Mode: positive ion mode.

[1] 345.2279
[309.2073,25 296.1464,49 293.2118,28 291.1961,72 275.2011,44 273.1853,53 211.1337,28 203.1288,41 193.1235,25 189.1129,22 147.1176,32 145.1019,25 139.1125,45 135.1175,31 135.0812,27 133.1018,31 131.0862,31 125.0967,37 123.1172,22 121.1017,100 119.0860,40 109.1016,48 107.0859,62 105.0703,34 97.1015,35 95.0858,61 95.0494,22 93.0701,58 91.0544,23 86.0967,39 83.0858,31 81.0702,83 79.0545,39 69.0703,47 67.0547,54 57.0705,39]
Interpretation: Neutral losses: 2 H2O to 309.2073, 3 H2O to 291.1961. By mass alone: 145.1019 C11H13+, 139.1125 C9H15O+, 135.1175 C10H15+, 135.0812 C9H11O+, 133.1018 C10H13+, 131.0862 C10H11+, 125.0967 C8H13O+, 123.1172 C9H15+, 121.1017 C9H13+, 119.0860 C9H11+, 109.1016 C8H13+, 107.0859 C8H11+, 105.0703 C8H9+, 97.1015 C7H13+, 95.0858 C7H11+, 95.0494 C6H7O+, 93.0701 C7H9+, 91.0544 C7H7+, 86.0967 C5H12N+, 83.0858 C6H11+, 81.0702 C6H9+, 79.0545 C6H7+, 69.0703 C5H9+, 67.0547 C5H7+, 57.0705 C4H9+. Retention 3.5 min.

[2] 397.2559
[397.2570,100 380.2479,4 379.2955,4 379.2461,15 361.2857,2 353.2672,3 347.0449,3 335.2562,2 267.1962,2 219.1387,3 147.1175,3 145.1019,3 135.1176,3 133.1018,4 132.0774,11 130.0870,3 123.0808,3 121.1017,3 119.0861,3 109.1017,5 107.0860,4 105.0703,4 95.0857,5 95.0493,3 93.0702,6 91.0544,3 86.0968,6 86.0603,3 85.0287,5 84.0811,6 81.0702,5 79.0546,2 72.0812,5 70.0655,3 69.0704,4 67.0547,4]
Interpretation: Neutral losses: H2O to 379.2461, CO2 to 353.2672. By mass alone: 147.1175 C11H15+, 145.1019 C11H13+, 135.1176 C10H15+, 133.1018 C10H13+, 130.0870 C6H12NO2+, 123.0808 C8H11O+, 121.1017 C9H13+, 119.0861 C9H11+, 109.1017 C8H13+, 107.0860 C8H11+, 105.0703 C8H9+, 95.0857 C7H11+, 95.0493 C6H7O+, 93.0702 C7H9+, 91.0544 C7H7+, 86.0968 C5H12N+, 86.0603 C4H8NO+, 85.0287 C4H5O2+, 84.0811 C5H10N+, 81.0702 C6H9+, 79.0546 C6H7+, 72.0812 C4H10N+, 70.0655 C4H8N+, 69.0704 C5H9+, 67.0547 C5H7+. Retention 3.4 min.

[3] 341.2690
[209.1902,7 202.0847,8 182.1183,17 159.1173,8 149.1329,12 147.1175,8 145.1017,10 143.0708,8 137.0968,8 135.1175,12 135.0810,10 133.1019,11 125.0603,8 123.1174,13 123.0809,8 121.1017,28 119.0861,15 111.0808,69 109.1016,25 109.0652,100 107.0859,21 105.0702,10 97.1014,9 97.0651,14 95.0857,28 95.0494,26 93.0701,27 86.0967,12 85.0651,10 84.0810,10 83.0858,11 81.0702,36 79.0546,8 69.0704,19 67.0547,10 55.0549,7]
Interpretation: By mass alone: 149.1329 C11H17+, 143.0708 C7H11O3+, 137.0968 C9H13O+, 135.1175 C10H15+, 135.0810 C9H11O+, 133.1019 C10H13+, 125.0603 C7H9O2+, 123.1174 C9H15+, 123.0809 C8H11O+, 121.1017 C9H13+, 119.0861 C9H11+, 111.0808 C7H11O+, 109.1016 C8H13+, 109.0652 C7H9O+, 107.0859 C8H11+, 105.0702 C8H9+, 97.1014 C7H13+, 97.0651 C6H9O+, 95.0857 C7H11+, 95.0494 C6H7O+, 93.0701 C7H9+, 86.0967 C5H12N+, 85.0651 C5H9O+, 84.0810 C5H10N+, 83.0858 C6H11+, 81.0702 C6H9+, 79.0546 C6H7+, 69.0704 C5H9+, 67.0547 C5H7+, 55.0549 C4H7+. Retention 3.4 min.

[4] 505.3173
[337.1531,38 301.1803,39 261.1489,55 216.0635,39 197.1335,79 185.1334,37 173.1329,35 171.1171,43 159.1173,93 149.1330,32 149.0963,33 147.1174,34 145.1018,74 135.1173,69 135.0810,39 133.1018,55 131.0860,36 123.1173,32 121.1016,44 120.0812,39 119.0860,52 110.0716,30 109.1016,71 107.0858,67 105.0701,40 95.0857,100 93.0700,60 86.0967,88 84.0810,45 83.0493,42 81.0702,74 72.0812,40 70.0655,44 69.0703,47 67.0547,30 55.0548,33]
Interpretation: By mass alone: 173.1329 C13H17+, 171.1171 C13H15+, 159.1173 C12H15+, 149.1330 C11H17+, 149.0963 C10H13O+, 147.1174 C11H15+, 145.1018 C11H13+, 135.1173 C10H15+, 135.0810 C9H11O+, 133.1018 C10H13+, 131.0860 C10H11+, 123.1173 C9H15+, 121.1016 C9H13+, 120.0812 C8H10N+, 119.0860 C9H11+, 110.0716 C5H8N3+, 109.1016 C8H13+, 107.0858 C8H11+, 105.0701 C8H9+, 95.0857 C7H11+, 93.0700 C7H9+, 86.0967 C5H12N+, 84.0810 C5H10N+, 83.0493 C5H7O+, 81.0702 C6H9+, 72.0812 C4H10N+, 70.0655 C4H8N+, 69.0703 C5H9+, 67.0547 C5H7+, 55.0548 C4H7+. Retention 3.4 min.

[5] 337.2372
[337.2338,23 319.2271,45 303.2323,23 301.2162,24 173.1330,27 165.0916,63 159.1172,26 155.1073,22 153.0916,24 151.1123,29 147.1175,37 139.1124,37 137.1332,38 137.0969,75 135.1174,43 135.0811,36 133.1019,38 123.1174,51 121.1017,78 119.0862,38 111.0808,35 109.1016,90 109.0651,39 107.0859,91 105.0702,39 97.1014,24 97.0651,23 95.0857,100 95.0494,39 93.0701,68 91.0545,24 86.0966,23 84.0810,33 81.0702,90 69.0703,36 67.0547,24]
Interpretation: Neutral losses: H2O to 319.2271, 2 H2O to 301.2162. By mass alone: 173.1330 C13H17+, 165.0916 C10H13O2+, 159.1172 C12H15+, 155.1073 C9H15O2+, 153.0916 C9H13O2+, 151.1123 C10H15O+, 147.1175 C11H15+, 139.1124 C9H15O+, 137.1332 C10H17+, 137.0969 C9H13O+, 135.1174 C10H15+, 135.0811 C9H11O+, 133.1019 C10H13+, 123.1174 C9H15+, 121.1017 C9H13+, 119.0862 C9H11+, 111.0808 C7H11O+, 109.1016 C8H13+, 109.0651 C7H9O+, 107.0859 C8H11+, 105.0702 C8H9+, 97.1014 C7H13+, 97.0651 C6H9O+, 95.0857 C7H11+, 95.0494 C6H7O+, 93.0701 C7H9+, 91.0545 C7H7+, 86.0966 C5H12N+, 84.0810 C5H10N+, 81.0702 C6H9+, 69.0703 C5H9+, 67.0547 C5H7+. Retention 3.3 min.

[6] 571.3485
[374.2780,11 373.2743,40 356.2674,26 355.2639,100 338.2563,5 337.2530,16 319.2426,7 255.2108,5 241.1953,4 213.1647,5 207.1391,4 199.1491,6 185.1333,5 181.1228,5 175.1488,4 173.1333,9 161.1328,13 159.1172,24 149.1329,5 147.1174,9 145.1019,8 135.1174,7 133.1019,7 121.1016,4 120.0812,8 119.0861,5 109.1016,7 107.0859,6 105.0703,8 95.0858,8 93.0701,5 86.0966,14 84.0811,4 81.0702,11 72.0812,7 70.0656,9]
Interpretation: By mass alone: 173.1333 C13H17+, 161.1328 C12H17+, 159.1172 C12H15+, 149.1329 C11H17+, 147.1174 C11H15+, 145.1019 C11H13+, 135.1174 C10H15+, 133.1019 C10H13+, 120.0812 C8H10N+, 109.1016 C8H13+, 107.0859 C8H11+, 105.0703 C8H9+, 95.0858 C7H11+, 86.0966 C5H12N+, 81.0702 C6H9+, 72.0812 C4H10N+, 70.0656 C4H8N+. Retention 3.4 min.

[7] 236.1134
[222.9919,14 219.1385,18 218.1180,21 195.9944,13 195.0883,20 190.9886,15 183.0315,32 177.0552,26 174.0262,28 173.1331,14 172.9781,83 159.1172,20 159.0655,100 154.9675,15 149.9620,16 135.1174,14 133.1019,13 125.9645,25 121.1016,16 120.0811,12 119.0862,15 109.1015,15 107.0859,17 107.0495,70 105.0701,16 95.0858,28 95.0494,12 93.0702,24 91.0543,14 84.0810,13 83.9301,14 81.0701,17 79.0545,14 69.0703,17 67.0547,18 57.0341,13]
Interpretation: Best ion formula, uncertain: C9H18NO6+. This scan alone may not settle the call. Retention 3.4 min.

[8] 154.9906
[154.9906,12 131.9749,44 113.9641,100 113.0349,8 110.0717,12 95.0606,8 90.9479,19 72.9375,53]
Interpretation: Reads as inorganic or metal-containing ion. Retention 3.5 min.

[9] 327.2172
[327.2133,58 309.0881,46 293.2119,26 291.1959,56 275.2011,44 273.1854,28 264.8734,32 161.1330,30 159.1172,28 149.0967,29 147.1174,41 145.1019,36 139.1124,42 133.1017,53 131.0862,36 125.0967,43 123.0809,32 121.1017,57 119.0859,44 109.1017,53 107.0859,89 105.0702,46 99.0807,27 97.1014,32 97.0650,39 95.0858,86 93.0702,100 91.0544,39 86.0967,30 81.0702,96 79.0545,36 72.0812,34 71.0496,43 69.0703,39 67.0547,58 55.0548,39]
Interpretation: Neutral losses: 2 H2O to 291.1959, 3 H2O to 273.1854. By mass alone: 161.1330 C12H17+, 149.0967 C10H13O+, 147.1174 C11H15+, 139.1124 C9H15O+, 133.1017 C10H13+, 125.0967 C8H13O+, 123.0809 C8H11O+, 121.1017 C9H13+, 119.0859 C9H11+, 109.1017 C8H13+, 107.0859 C8H11+, 105.0702 C8H9+, 99.0807 C6H11O+, 97.1014 C7H13+, 97.0650 C6H9O+, 95.0858 C7H11+, 93.0702 C7H9+, 91.0544 C7H7+, 86.0967 C5H12N+, 81.0702 C6H9+, 79.0545 C6H7+, 72.0812 C4H10N+, 71.0496 C4H7O+, 69.0703 C5H9+, 67.0547 C5H7+, 55.0548 C4H7+. Retention 3.4 min.

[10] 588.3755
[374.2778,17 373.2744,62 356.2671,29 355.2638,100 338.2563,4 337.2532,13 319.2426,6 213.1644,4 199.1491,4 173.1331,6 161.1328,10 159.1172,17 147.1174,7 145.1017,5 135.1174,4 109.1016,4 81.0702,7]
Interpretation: Ion C30H54NO10+, likely [M+NH4]+ of C30H50O10; structure open. Much of the strong signal is not assigned to this ion. Retention 3.4 min.

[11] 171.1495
[171.1497,82(C9H19N2O+ precursor) 153.0916,4 150.0148,31 149.9409,10 148.9776,56 148.0193,11 147.9699,4 132.1026,31 132.0042,7 130.9671,24 130.0869,8 130.0506,22 130.0086,6 126.0920,4(C7H12NO+ (C2H7N lost)) 125.9616,9 125.0967,7(C8H13O+ (CH6N2 lost)) 122.0198,18 120.0241,5 111.0808,7(C7H11O+ (C2H8N2 lost)) 109.1017,7(C8H13+ (CH6N2O lost)) 107.9507,10 107.0858,4(C8H11+ (CH8N2O lost)) 97.0079,10 89.9400,7 89.0712,68(C3H9N2O+ (C6H10 lost)) 88.9528,23 86.0967,100(C5H12N+ (C4H7NO lost)) 84.0811,5(C5H10N+ (C4H9NO lost)) 84.0447,15(C4H6NO+ (C5H13N lost)) 83.0858,15(C6H11+ (C3H8N2O lost)) 74.0240,4 72.9376,6 72.0448,43(C3H6NO+ (C6H13N lost)) 69.0702,5(C5H9+ (C4H10N2O lost)) 67.0548,5(C5H7+ (C4H12N2O lost)) 55.0548,6(C4H7+ (C5H12N2O lost))]
Interpretation: Ion C9H19N2O+, likely [M+H]+ of C9H18N2O; structure open. This scan alone may not settle the call. Retention 3.5 min.

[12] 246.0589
[246.0590,69(C13H12NO2S+ precursor) 229.0518,14 228.0484,100(C13H10NOS+ (H2O lost)) 212.0715,12(C13H10NO2+ (H2S lost)) 204.0486,8(C11H10NOS+ (C2H2O lost)) 194.0424,9 185.0366,4 173.0367,4 164.0310,5 127.0396,35 124.0875,5 109.0288,15(C6H5O2+ (C7H7NS lost)) 99.0443,4(C5H7O2+ (C8H5NS lost)) 97.0287,5(C5H5O2+ (C8H7NS lost)) 86.0967,20 85.0287,8(C4H5O2+ (C9H7NS lost)) 81.0338,10(C5H5O+ (C8H7NOS lost)) 72.0812,5 69.0340,9(C4H5O+ (C9H7NOS lost))]
Interpretation: Ion C13H12NO2S+, likely [M+H]+ of C13H11NO2S; structure open. This scan alone may not settle the call. Retention 3.3 min.

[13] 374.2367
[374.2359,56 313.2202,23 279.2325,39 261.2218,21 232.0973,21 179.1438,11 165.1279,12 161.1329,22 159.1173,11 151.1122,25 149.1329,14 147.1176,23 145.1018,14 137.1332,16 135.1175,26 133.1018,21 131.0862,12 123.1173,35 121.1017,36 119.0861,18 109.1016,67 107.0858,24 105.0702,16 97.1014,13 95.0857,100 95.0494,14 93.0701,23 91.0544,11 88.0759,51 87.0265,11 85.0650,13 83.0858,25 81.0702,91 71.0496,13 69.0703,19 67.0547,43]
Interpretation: Candidate ion formulas, none certain: C19H36NO4S+ (score 0.90, explains 96%). If right, neutral C19H35NO4S, [M+H]+. Under C19H36NO4S+: fragment formulas: 313.2202 C18H33O2S+, 279.2325 C18H31O2+, 261.2218 C18H29O+, 179.1438 C12H19O+, 165.1279 C11H17O+, 161.1329 C12H17+, 159.1173 C12H15+, 151.1122 C10H15O+, 149.1329 C11H17+, 147.1176 C11H15+, 145.1018 C11H13+, 137.1332 C10H17+, 135.1175 C10H15+, 133.1018 C10H13+, 131.0862 C10H11+, 123.1173 C9H15+, 121.1017 C9H13+, 119.0861 C9H11+, 109.1016 C8H13+, 107.0858 C8H11+, 105.0702 C8H9+, 97.1014 C7H13+, 95.0857 C7H11+, 95.0494 C6H7O+, 93.0701 C7H9+, 91.0544 C7H7+, 88.0759 C4H10NO+, 87.0265 C4H7S+, 85.0650 C5H9O+, 83.0858 C6H11+, 81.0702 C6H9+, 71.0496 C4H7O+, 69.0703 C5H9+, 67.0547 C5H7+. Retention 3.3 min.

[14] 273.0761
[273.0763,93(C15H13O5+ precursor) 256.0691,5 255.0657,27(C15H11O4+ (H2O lost)) 227.0707,18(C14H11O3+ (CH2O2 lost)) 180.0378,6 179.0345,54(C9H7O4+ (C6H6O lost)) 153.0187,13(C7H5O4+ (C8H8O lost)) 151.0394,32(C8H7O3+ (C7H6O2 lost)) 124.0479,8 123.0445,100(C7H7O2+ (C8H6O3 lost)) 107.0495,33(C7H7O+ (C8H6O4 lost)) 95.0494,16(C6H7O+ (C9H6O4 lost))]
Interpretation: Tentatively BIDD:ER0071, O=C1c2c(O)cc(O)cc2OCC1c1ccc(O)cc1 (C15H12O5, [M+H]+). Retention 3.5 min.
Ranked candidates for C15H12O5 [M+H]+: BIDD:ER0071, O=C1c2c(O)cc(O)cc2OCC1c1ccc(O)cc1 0.53; 6-Hydroxydihydrodaidzein, O=C1c2cc(O)c(O)cc2OCC1c1ccc(O)cc1 0.18; 8-Hydroxydihydrodaidzein, O=C1c2ccc(O)c(O)c2OCC1c1ccc(O)cc1 0.05; 7,8-dihydroxy-3-(4-hydroxyphenyl)-3,4-dihydrochromen-2-one, O=C1Oc2c(ccc(O)c2O)CC1c1ccc(O)cc1 0.04; not listed 0.20

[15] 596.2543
[480.2782,11 470.2669,9 463.2712,29 462.2682,100 346.1821,11 345.1805,18 338.2564,22 337.2532,83(C24H33O+) 320.2464,12 319.2426,45(C24H31+) 241.1953,9(C18H25+) 227.1799,14(C17H23+) 227.1435,24(C16H19O+) 225.1646,8(C17H21+) 213.1647,15(C16H21+) 211.1487,9(C16H19+) 209.1332,31(C16H17+) 208.0645,25(C7H14NO4S+) 199.1493,19(C15H19+) 185.1335,8(C14H17+) 184.0740,8 161.1327,9(C12H17+) 159.1173,17(C12H15+) 157.1014,8(C12H13+) 145.1019,13(C11H13+) 133.1017,9(C10H13+) 131.0862,8(C10H11+) 126.0225,97(C2H8NO3S+) 120.0813,20(C8H10N+) 110.0717,10 107.0859,11(C8H11+) 95.0857,12(C7H11+) 86.0967,34(C5H12N+) 81.0701,8(C6H9+) 72.0811,18(C4H10N+) 70.0656,16(C4H8N+)]
Interpretation: Ion formula C26H46NO10S2+; adduct and structure open. Retention 3.3 min.

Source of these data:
Organism: Mus musculus
Acquired on: Q-Exactive
Preparation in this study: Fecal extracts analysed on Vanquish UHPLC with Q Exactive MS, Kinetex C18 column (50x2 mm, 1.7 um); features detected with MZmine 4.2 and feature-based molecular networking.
Material: feces
Genotype: Apoe knockout
Title: ApoEKO IHC mousegut
